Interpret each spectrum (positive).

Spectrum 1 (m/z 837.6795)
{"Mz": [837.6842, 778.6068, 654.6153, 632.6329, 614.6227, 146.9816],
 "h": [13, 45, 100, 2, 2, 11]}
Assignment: Probably SM 42:1;O2, C47H95N2O6P, as [M+Na]+. tR 24.4 min.
Peaks: 837.6842 C47H95N2NaO6P+ (precursor); 778.6068 C44H86NNaO6P+ (loss of C3H9N); 146.9816 C2H5NaO4P+

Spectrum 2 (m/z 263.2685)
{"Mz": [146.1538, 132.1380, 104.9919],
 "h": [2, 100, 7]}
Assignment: Ion formula probably C14H35N2O2+. tR 24.6 min.
Peaks: 132.1380 C7H18NO+ (loss of C7H17NO)

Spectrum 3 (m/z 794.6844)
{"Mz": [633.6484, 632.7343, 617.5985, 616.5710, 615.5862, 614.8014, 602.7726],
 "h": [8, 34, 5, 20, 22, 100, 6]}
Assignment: The ion is C48H92NO7+. A better scan would help confirm this. Much of the strong signal is not assigned to this ion. tR 24.4 min.

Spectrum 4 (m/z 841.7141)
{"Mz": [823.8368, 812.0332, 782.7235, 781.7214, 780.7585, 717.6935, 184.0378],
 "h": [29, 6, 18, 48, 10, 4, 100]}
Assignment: Ion formula probably C49H98N2O6P+. A better scan would help confirm this. tR 24.2 min.

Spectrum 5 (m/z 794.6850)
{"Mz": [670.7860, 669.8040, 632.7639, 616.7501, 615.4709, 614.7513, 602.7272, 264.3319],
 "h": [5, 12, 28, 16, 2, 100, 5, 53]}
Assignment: The ion is C48H92NO7+. A better scan would help confirm this. Much of the strong signal is not assigned to this ion. tR 24.6 min.

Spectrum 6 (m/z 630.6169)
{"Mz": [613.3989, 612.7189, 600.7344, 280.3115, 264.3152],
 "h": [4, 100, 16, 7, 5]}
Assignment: The ion is C42H80NO2+. A better scan would help confirm this. Much of the strong signal is not assigned to this ion. tR 24.7 min.

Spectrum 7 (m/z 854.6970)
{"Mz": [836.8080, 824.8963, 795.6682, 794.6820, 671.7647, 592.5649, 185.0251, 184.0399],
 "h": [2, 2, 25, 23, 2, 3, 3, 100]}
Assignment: Ion formula probably C50H97NO7P+. A better scan would help confirm this. tR 24.1 min.
Peaks: 184.0399 C11H6NO2+

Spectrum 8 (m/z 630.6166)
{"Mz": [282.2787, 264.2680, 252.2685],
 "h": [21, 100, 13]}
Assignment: Tentatively the lipid Cer 42:2;O2 (C42H81NO3, [M+H-H2O]+). tR 24.5 min.
Peaks: 282.2787 C18H36NO+; 264.2680 C18H34N+; 252.2685 C17H34N+

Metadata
Organism: Homo sapiens
Mass spectrometer: LTQ Velos ETD
Study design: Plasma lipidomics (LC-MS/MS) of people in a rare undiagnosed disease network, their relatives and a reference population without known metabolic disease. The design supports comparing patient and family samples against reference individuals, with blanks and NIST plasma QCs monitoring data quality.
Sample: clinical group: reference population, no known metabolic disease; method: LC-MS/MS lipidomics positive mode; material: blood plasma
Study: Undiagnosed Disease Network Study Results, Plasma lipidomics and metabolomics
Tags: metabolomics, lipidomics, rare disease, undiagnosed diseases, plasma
